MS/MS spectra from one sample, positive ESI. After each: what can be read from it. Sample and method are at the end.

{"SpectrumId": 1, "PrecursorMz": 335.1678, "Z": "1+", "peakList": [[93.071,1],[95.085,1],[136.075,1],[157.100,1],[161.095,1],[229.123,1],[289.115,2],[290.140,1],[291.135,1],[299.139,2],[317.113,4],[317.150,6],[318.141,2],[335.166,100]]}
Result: Neutral losses: NH3 to 318.141. By mass alone: 95.085 C7H11+, 93.071 C7H9+. Formula: undetermined. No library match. Eluted at 2.8 min.

{"SpectrumId": 2, "PrecursorMz": 257.1492, "Z": "1+", "peakList": [[83.061,12,"C4H7N2+"],[83.086,13,"C6H11+"],[84.045,44,"C4H6NO+"],[86.097,9,"C5H12N+"],[101.071,15,"C4H9N2O+"],[111.081,100,"C7H11O+"],[128.107,21,"C7H14NO+"],[129.066,43,"C5H9N2O2+"],[130.050,91,"C5H8NO3+"],[147.076,47,"C5H11N2O3+"],[182.097,8],[194.118,9,"C11H16NO2+"],[239.140,12,"C12H19N2O3+"],[240.123,10,"C12H18NO4+"]]}
Result: Likely formula C12H20N2O4 ([M+H]+, ion C12H21N2O4+). Class: Carboxylic acids and derivatives. Eluted at 2.9 min.
Chance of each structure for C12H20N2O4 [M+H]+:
  N(2)-[(2E)-3-methylhex-2-enoyl]-glutamine, CCCC(C)=CC(=O)NC(CCC(N)=O)C(=O)O, p=17%
  5-amino-2-(hept-2-enoylamino)-5-oxopentanoic acid, CCCCC=CC(=O)NC(CCC(N)=O)C(=O)O (in silico), p=6%
  other, p=77%

{"SpectrumId": 3, "PrecursorMz": 335.2224, "Z": "1+", "peakList": [[89.060,100],[102.068,18],[133.086,69],[157.101,22,"C12H13+"],[159.117,18,"C12H15+"],[177.113,26],[211.112,19],[243.137,24],[271.134,27],[289.148,25],[299.129,23],[317.143,61],[317.184,18],[318.135,25]]}
Result: Likely formula C20H30O4 ([M+H]+, ion C20H31O4+). Eluted at 4.4 min.

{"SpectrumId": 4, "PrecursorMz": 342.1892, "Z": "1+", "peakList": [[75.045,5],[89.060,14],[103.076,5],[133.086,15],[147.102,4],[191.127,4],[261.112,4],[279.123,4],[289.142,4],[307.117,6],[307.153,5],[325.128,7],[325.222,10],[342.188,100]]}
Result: Neutral losses: H2O + NH3 to 307.153. By mass alone: 147.102 C7H15O3+, 133.086 C6H13O3+, 103.076 C5H11O2+, 89.060 C4H9O2+, 75.045 C3H7O2+. Possible markers: 133.086 (polyethylene glycol unit), 89.060 (polyethylene glycol unit). Formula: undetermined. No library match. Eluted at 4.5 min.

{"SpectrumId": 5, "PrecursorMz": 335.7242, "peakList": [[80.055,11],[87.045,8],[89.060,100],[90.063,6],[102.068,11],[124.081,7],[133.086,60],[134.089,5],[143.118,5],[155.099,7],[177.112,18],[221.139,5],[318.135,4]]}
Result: By mass alone: 133.086 C6H13O3+, 89.060 C4H9O2+, 87.045 C4H7O2+. Possible markers: 133.086 (polyethylene glycol unit), 89.060 (polyethylene glycol unit). Formula: undetermined. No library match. Eluted at 4.7 min.

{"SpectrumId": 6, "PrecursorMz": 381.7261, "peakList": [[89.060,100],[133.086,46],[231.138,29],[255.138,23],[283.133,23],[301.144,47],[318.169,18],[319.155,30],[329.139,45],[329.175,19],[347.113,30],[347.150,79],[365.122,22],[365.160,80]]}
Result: By mass alone: 133.086 C6H13O3+, 89.060 C4H9O2+. Possible markers: 133.086 (polyethylene glycol unit), 89.060 (polyethylene glycol unit). Formula: undetermined. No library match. Eluted at 5.0 min.

{"SpectrumId": 7, "PrecursorMz": 518.3169, "Z": "1+", "peakList": [[87.045,98,"C4H7O2+"],[89.060,100,"C4H9O2+"],[95.050,6,"C6H7O+"],[103.039,32,"C4H7O3+"],[109.065,5,"C7H9O+"],[111.045,7,"C6H7O2+"],[113.060,4,"C6H9O2+"],[117.055,7,"C5H9O3+"],[131.070,8,"C6H11O3+"],[133.086,56,"C6H13O3+"],[137.060,5,"C8H9O2+"],[177.112,13,"C8H17O4+"],[184.074,7],[195.122,7,"C8H19O5+"]]}
Result: Likely formula C22H44O12 ([M+NH4]+, ion C22H48NO12+). Eluted at 5.0 min.

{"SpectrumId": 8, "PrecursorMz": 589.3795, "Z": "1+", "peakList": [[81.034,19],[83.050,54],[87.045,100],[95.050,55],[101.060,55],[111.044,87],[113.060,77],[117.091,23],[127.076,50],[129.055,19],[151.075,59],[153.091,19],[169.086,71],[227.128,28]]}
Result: By mass alone: 129.055 C6H9O3+, 127.076 C7H11O2+, 117.091 C6H13O2+, 113.060 C6H9O2+, 111.044 C6H7O2+, 101.060 C5H9O2+, 95.050 C6H7O+, 87.045 C4H7O2+, 83.050 C5H7O+, 81.034 C5H5O+. Candidate ion formulas, none certain: C27H57O13+ (score 0.42, explains 100%). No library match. Eluted at 5.1 min.

{"SpectrumId": 9, "PrecursorMz": 212.1756, "Z": "1+", "peakList": [[152.143,43,"C10H18N+"],[170.154,100,"C10H20NO+"],[212.176,69,"precursor"]]}
Result: Likely formula C11H21N3O ([M+H]+, ion C11H22N3O+). Eluted at 5.1 min.

{"SpectrumId": 10, "PrecursorMz": 562.3433, "Z": "1+", "peakList": [[87.045,65,"C4H7O2+"],[89.060,100,"C4H9O2+"],[95.050,8,"C6H7O+"],[99.045,5,"C5H7O2+"],[103.039,15,"C4H7O3+"],[107.071,5,"C4H11O3+"],[111.045,10,"C6H7O2+"],[113.060,5,"C6H9O2+"],[133.086,57,"C6H13O3+"],[155.070,5,"C8H11O3+"],[177.112,11,"C8H17O4+"],[184.074,9],[195.123,5,"C8H19O5+"],[239.149,5,"C10H23O6+"]]}
Result: Likely formula C24H48O13 ([M+NH4]+, ion C24H52NO13+). Eluted at 5.2 min.
Chance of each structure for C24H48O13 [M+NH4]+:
  COC(=O)CCOCCOCCOCCOCCOCCOCCOCCOCCOCCOCCO, p=40%
  O=C(O)CCCOCCOCCOCCOCCOCCOCCOCCOCCOCCOCCO (in silico), p=4%
  other, p=56%

{"SpectrumId": 11, "PrecursorMz": 265.1067, "Z": "1+", "peakList": [[149.023,100,"C8H5O3+"],[161.060,5,"C10H9O2+"],[205.122,5],[207.065,30,"C11H11O4+"],[247.130,5],[265.107,22,"precursor"]]}
Result: Likely formula C14H16O5 ([M+H]+, ion C14H17O5+). Eluted at 5.2 min.

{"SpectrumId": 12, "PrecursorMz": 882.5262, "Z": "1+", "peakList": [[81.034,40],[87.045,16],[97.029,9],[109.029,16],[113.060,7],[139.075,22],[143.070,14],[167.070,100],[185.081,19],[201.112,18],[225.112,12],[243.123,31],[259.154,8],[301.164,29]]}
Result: By mass alone: 143.070 C7H11O3+, 113.060 C6H9O2+, 109.029 C6H5O2+, 97.029 C5H5O2+, 87.045 C4H7O2+, 81.034 C5H5O+. Formula: undetermined. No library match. Eluted at 5.3 min.

{"SpectrumId": 13, "PrecursorMz": 430.2648, "peakList": [[80.055,13],[87.045,39,"C4H7O2+"],[89.060,100,"C4H9O2+"],[102.068,13],[103.039,88,"C4H7O3+"],[103.076,12,"C5H11O2+"],[133.086,70,"C6H13O3+"],[177.112,23,"C8H17O4+"],[331.154,10],[349.165,12],[377.159,18],[389.158,18],[395.172,18],[430.261,17]]}
Result: Likely formula C18H36O10 ([M+NH4]+, ion C18H40NO10+). Eluted at 5.3 min.
Chance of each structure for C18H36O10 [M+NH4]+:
  CCOC(=O)COCCOCCOCCOCCOCCOCCOCCO, p=6%
  COC(=O)CCOCCOCCOCCOCCOCCOCCOCCO, p=6%
  other, p=88%

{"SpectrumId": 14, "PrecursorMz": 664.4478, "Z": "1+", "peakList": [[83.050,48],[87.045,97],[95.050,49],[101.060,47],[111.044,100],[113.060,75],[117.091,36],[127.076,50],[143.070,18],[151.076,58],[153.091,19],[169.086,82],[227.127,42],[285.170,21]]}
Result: By mass alone: 143.070 C7H11O3+, 127.076 C7H11O2+, 117.091 C6H13O2+, 113.060 C6H9O2+, 111.044 C6H7O2+, 101.060 C5H9O2+, 95.050 C6H7O+, 87.045 C4H7O2+, 83.050 C5H7O+. Formula: undetermined. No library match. Eluted at 5.6 min.

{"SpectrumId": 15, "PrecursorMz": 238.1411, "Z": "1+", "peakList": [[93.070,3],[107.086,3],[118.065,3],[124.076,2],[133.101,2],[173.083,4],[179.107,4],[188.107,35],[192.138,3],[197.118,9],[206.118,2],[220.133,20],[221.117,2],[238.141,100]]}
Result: Composition C11H21NNaO3+; not identified further. Another ion of the same compound would help confirm this. Eluted at 5.8 min.

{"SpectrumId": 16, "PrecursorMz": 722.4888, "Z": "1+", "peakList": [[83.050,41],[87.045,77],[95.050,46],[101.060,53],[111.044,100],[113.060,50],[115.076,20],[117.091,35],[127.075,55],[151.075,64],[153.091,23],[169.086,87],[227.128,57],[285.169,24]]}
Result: By mass alone: 127.075 C7H11O2+, 117.091 C6H13O2+, 115.076 C6H11O2+, 113.060 C6H9O2+, 111.044 C6H7O2+, 101.060 C5H9O2+, 95.050 C6H7O+, 87.045 C4H7O2+, 83.050 C5H7O+. Candidate ion formulas, none certain: C46H64N3O4+ (score 0.20, explains 100%). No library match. Eluted at 6.1 min.

{"SpectrumId": 17, "PrecursorMz": 440.2639, "Z": "1+", "peakList": [[100.113,8,"C6H14N+"],[144.102,7,"C7H14NO2+"],[236.149,16,"C10H22NO5+"],[341.175,7,"C21H25O4+"],[359.148,7],[359.186,11,"C21H27O5+"],[369.169,7],[377.155,7],[387.181,14],[399.134,6],[405.153,9],[405.197,15],[423.203,6],[440.265,100,"precursor"]]}
Result: Best ion formula, uncertain: C23H38NO7+. Eluted at 6.2 min.

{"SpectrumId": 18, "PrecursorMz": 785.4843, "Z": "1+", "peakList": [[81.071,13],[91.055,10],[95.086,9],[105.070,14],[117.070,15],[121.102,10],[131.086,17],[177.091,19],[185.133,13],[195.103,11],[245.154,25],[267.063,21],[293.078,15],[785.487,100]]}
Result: By mass alone: 131.086 C10H11+, 121.102 C9H13+, 117.070 C9H9+, 105.070 C8H9+, 95.086 C7H11+, 91.055 C7H7+, 81.071 C6H9+. Possible markers: 91.055 (benzyl or tropylium). Formula: undetermined. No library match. Eluted at 6.6 min.

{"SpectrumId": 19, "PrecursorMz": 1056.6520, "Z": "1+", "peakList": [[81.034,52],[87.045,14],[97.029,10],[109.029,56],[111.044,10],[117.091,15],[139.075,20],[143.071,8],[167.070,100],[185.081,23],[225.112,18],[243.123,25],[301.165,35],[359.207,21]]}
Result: By mass alone: 143.071 C7H11O3+, 117.091 C6H13O2+, 111.044 C6H7O2+, 109.029 C6H5O2+, 97.029 C5H5O2+, 87.045 C4H7O2+, 81.034 C5H5O+. Formula: undetermined. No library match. Eluted at 6.7 min.

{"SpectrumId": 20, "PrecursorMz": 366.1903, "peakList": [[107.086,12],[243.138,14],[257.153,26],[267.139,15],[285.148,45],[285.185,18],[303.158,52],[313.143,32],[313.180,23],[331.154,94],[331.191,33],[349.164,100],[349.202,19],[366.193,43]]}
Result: Likely formula C19H24O6 ([M+NH4]+, ion C19H28NO6+). Eluted at 6.8 min.

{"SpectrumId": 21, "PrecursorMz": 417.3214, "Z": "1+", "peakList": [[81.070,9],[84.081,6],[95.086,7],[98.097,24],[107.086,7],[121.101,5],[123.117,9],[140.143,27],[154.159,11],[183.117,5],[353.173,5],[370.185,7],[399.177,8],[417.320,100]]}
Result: By mass alone: 154.159 C10H20N+, 140.143 C9H18N+, 123.117 C9H15+, 121.101 C9H13+, 107.086 C8H11+, 98.097 C6H12N+, 95.086 C7H11+, 84.081 C5H10N+, 81.070 C6H9+. Possible markers: 84.081 (lysine or pipecolate immonium). Candidate ion formulas, none certain: C24H41N4O2+ (score 0.13, explains 74%). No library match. Eluted at 6.8 min.

{"SpectrumId": 22, "PrecursorMz": 410.2169, "Z": "1+", "peakList": [[140.143,77],[199.133,41,"C11H19O3+"],[283.168,24],[311.164,31,"C20H23O3+"],[329.174,60,"C20H25O4+"],[339.158,24],[347.148,27],[347.185,42,"C20H27O5+"],[357.169,45,"C21H25O5+"],[369.167,53],[375.136,37],[375.181,100,"C21H27O6+"],[393.152,33],[393.196,63]]}
Result: Composition C21H32NO7+; not identified further. This scan alone may not settle the call. Eluted at 6.8 min.

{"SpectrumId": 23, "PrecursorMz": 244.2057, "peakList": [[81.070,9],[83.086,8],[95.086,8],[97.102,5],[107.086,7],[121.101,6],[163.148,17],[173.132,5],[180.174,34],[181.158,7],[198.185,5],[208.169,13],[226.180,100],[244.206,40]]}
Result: By mass alone: 121.101 C9H13+, 107.086 C8H11+, 97.102 C7H13+, 95.086 C7H11+, 83.086 C6H11+, 81.070 C6H9+. Formula: undetermined. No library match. Eluted at 7.2 min.

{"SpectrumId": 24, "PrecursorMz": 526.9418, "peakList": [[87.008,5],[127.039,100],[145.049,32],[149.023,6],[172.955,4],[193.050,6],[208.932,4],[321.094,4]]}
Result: By mass alone: 127.039 C6H7O3+, 87.008 C3H3O3+. Formula: undetermined. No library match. Eluted at 7.5 min.

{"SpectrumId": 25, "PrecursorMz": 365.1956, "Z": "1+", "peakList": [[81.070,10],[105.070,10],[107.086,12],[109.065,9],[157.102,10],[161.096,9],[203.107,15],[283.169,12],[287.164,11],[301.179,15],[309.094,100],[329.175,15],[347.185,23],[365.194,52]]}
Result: Neutral losses: 2 H2O to 329.175. By mass alone: 157.102 C12H13+, 109.065 C7H9O+, 107.086 C8H11+, 105.070 C8H9+, 81.070 C6H9+. Formula: undetermined. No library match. Eluted at 7.6 min.

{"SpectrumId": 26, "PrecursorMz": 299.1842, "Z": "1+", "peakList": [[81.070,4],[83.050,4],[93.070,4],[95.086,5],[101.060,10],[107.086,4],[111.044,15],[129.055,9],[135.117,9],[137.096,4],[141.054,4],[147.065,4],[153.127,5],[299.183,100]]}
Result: Neutral losses: C6H10O4 to 153.127. By mass alone: 137.096 C9H13O+, 135.117 C10H15+, 129.055 C6H9O3+, 111.044 C6H7O2+, 107.086 C8H11+, 101.060 C5H9O2+, 95.086 C7H11+, 93.070 C7H9+, 81.070 C6H9+. Candidate ion formulas, none certain: C16H27O5+ (score 0.41, explains 95%). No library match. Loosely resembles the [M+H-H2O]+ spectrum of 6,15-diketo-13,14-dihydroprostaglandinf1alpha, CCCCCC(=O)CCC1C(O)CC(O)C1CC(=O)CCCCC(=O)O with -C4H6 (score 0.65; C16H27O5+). Eluted at 8.5 min.

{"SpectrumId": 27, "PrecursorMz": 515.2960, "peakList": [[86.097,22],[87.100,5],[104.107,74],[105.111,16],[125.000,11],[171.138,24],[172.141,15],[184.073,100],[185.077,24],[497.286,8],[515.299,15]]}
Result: Tentatively the lipid LPC 18:5 (C26H44NO7P, [M+H]+). The selected precursor is its M+1 isotope peak. Eluted at 9.4 min.

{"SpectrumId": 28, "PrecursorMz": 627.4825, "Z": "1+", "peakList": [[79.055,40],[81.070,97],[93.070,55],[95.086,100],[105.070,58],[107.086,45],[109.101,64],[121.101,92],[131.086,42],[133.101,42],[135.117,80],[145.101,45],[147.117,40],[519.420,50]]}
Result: Candidate ion formulas, none certain: C36H67O8+ (score 0.77, explains 86%). If right, neutral C36H66O8, [M+H]+. Under C36H67O8+: fragment formulas: 147.117 C11H15+, 145.101 C11H13+, 135.117 C10H15+, 133.101 C10H13+, 131.086 C10H11+, 121.101 C9H13+, 109.101 C8H13+, 107.086 C8H11+, 105.070 C8H9+, 95.086 C7H11+, 93.070 C7H9+, 81.070 C6H9+, 79.055 C6H7+. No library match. Eluted at 9.5 min.

{"SpectrumId": 29, "PrecursorMz": 345.2632, "Z": "1+", "peakList": [[81.070,46,"C6H9+"],[85.102,48,"C6H13+"],[93.070,37,"C7H9+"],[95.086,49,"C7H11+"],[107.086,36,"C8H11+"],[113.096,48,"C7H13O+"],[121.101,59,"C9H13+"],[125.096,28,"C8H13O+"],[139.112,43,"C9H15O+"],[149.096,26,"C10H13O+"],[188.071,38],[277.216,100,"C18H29O2+"],[295.226,63,"C18H31O3+"],[309.242,35,"C19H33O3+"]]}
Result: Tentatively the lipid FA 18:1;O3 methyl ester (C19H36O5, [M+H]+). Eluted at 9.6 min.

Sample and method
Source given for the study: environmental samples
Mass spectrometer: Q Exactive
Preparation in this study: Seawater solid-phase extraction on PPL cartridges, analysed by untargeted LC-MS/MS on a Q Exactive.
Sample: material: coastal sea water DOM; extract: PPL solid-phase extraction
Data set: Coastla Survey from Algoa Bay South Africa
